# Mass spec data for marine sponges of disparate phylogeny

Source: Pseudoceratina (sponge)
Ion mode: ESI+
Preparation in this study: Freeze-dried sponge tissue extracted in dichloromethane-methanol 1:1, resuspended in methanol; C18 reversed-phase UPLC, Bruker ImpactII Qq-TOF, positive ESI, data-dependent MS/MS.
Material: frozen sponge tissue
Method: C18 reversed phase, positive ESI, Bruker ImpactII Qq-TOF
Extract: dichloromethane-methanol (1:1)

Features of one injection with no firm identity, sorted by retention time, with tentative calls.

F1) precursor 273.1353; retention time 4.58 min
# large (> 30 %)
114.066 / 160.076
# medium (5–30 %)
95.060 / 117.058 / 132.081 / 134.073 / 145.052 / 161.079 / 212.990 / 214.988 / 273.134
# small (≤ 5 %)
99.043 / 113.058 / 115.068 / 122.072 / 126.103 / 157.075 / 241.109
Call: Tentative formulas, best first: C14H17N4O2+ (score 0.53, explains 82%). The first would be C14H16N4O2 as [M+H]+. Under C14H17N4O2+: fragment formulas: 241.109 C13H13N4O+, 160.076 C10H10NO+, 132.081 C9H10N+, 122.072 C6H8N3+, 114.066 C4H8N3O+, 95.060 C5H7N2+.

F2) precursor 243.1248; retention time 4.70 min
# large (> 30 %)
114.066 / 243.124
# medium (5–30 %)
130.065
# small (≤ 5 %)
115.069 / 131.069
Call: Tentative composition C13H15N4O+. (p = 0.53).
Annotated peaks: 114.066: C4H8N3O+ (loss of C9H7N); 130.065: C9H8N+ (loss of C4H7N3O); 243.124: precursor

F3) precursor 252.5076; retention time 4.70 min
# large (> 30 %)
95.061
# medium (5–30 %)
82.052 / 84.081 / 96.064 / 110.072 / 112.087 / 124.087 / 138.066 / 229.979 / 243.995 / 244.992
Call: No confident match or formula.

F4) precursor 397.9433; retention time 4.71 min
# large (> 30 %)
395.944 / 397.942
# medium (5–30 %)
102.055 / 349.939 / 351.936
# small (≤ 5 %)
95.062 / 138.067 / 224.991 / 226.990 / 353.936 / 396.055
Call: Losses from the precursor: CH2O2 to 351.936, CH4S to 349.939. Low-mass fragments fit 102.055 C4H8NO2+.

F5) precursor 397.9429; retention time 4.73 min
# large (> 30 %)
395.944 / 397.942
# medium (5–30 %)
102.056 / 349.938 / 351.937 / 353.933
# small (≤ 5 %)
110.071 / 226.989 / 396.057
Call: Losses from the precursor: CH2O2 to 351.937. Low-mass fragments fit 110.071 C5H8N3+, 102.056 C4H8NO2+.

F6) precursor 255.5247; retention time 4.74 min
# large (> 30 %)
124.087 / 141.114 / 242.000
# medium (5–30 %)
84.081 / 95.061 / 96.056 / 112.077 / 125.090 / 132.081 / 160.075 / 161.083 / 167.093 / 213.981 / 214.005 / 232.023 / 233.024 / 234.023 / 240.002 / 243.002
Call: Unassigned.

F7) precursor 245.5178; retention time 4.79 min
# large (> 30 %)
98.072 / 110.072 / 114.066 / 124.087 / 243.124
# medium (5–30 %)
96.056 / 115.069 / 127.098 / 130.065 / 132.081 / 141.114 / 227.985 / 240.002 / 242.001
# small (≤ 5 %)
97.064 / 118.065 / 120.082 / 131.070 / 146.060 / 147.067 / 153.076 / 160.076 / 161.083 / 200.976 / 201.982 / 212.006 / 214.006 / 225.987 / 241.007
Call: Unknown.

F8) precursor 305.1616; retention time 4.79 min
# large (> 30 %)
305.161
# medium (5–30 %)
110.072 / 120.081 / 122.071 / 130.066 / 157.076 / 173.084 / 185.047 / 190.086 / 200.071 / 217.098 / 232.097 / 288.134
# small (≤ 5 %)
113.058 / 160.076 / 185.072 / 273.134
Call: Losses from the precursor: NH3 to 288.134, CH4O to 273.134. Tentative formulas, best first: C15H21N4O3+ (score 0.78, explains 93%). The first would be C15H20N4O3 as [M+H]+. Under C15H21N4O3+: assigned ions: 288.134 C15H18N3O3+, 273.134 C14H17N4O2+, 232.097 C13H14NO3+, 217.098 C12H13N2O2+, 200.071 C12H10NO2+, 190.086 C11H12NO2+, 185.072 C11H9N2O+, 160.076 C10H10NO+, 157.076 C10H9N2+, 122.071 C6H8N3+, 120.081 C8H10N+, 110.072 C5H8N3+.

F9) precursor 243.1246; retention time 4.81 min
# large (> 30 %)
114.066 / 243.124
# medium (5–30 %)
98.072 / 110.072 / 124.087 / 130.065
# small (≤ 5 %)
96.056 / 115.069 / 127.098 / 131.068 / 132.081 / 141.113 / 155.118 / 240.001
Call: Tentative composition C13H15N4O+. (p = 0.53).
Annotated peaks: 98.072: C4H8N3+ (loss of C9H7NO); 110.072: C5H8N3+ (loss of C8H7NO); 114.066: C4H8N3O+ (loss of C9H7N); 124.087: C6H10N3+ (loss of C7H5NO); 127.098: C5H11N4+ (loss of C8H4O); 130.065: C9H8N+ (loss of C4H7N3O); 243.124: precursor

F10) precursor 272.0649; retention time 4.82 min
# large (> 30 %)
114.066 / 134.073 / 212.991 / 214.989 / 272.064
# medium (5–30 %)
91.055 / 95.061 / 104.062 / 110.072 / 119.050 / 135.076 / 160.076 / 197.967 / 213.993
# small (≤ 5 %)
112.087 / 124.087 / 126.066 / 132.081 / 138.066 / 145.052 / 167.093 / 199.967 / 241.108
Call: Losses from the precursor: C3H9N to 212.991. Low-mass fragments fit 95.061 C5H7N2+, 91.055 C7H7+.

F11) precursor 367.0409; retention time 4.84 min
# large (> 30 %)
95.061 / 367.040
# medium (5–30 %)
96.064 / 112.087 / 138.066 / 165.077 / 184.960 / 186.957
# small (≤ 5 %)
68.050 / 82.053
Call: [M+H]+ of C14H15BrN4O3; best candidate, uncertain: O=C(NCCc1cnc[nH]1)C(Cc1ccc(O)c(Br)c1)=NO. (p = 0.55).
Annotated peaks: 95.061: C5H7N2+; 112.087: C5H10N3+; 138.066: C6H8N3O+; 165.077: C7H9N4O+; 184.960: C7H6BrO+ (loss of C7H10N4O2); 367.040: precursor
Ranked candidates for C14H15BrN4O3 [M+H]+: 0.55 O=C(NCCc1cnc[nH]1)C(Cc1ccc(O)c(Br)c1)=NO; 0.45 something else

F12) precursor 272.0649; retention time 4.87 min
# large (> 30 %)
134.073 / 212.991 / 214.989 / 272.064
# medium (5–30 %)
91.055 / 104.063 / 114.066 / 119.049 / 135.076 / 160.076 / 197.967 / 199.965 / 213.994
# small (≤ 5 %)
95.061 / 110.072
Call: Losses from the precursor: C3H9N to 212.991. Low-mass fragments fit 91.055 C7H7+.

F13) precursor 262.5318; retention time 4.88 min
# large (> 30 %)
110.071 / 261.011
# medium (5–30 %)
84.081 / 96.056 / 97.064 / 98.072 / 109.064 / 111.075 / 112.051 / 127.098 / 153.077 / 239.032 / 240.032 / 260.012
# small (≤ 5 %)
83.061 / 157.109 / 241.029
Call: Unassigned.

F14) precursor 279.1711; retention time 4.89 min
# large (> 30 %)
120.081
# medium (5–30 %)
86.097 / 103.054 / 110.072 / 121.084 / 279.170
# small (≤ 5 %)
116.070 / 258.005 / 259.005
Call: [M+H]+ of C15H22N2O3; a weak lead is 2-[[(2S)-2-amino-3-phenylpropanoyl]amino]hexanoic acid, CCCCC(NC(=O)C(N)Cc1ccccc1)C(=O)O or something close to it. (p = 0.52).
Annotated peaks: 86.097: C5H12N+ (loss of C10H11NO3); 103.054: C8H7+ (loss of C7H16N2O3); 120.081: C8H10N+ (loss of C7H13NO3); 279.170: precursor

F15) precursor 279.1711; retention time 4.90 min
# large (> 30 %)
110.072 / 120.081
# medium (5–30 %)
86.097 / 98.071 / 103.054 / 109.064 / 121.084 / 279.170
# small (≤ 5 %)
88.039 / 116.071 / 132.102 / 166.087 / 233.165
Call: [M+H]+ of C15H22N2O3; a weak lead is H-Phe-Leu-OH, CC(C)CC(NC(=O)C(N)Cc1ccccc1)C(=O)O or something close to it. (p = 0.53).
Annotated peaks: 86.097: C5H12N+ (loss of C10H11NO3); 88.039: C3H6NO2+ (loss of C12H17NO); 103.054: C8H7+ (loss of C7H16N2O3); 109.064: C7H9O+ (loss of C8H14N2O2); 116.071: C5H10NO2+ (loss of C10H13NO); 120.081: C8H10N+ (loss of C7H13NO3); 279.170: precursor

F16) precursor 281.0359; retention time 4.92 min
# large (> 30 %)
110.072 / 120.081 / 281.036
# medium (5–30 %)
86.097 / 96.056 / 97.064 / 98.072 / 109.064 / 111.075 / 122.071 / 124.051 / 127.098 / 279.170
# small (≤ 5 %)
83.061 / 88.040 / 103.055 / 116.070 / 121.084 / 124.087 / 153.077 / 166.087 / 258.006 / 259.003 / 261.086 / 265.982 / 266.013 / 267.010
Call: Tentative formulas, best first: C12H11Cl2N4+ (score 0.10, explains 66%).
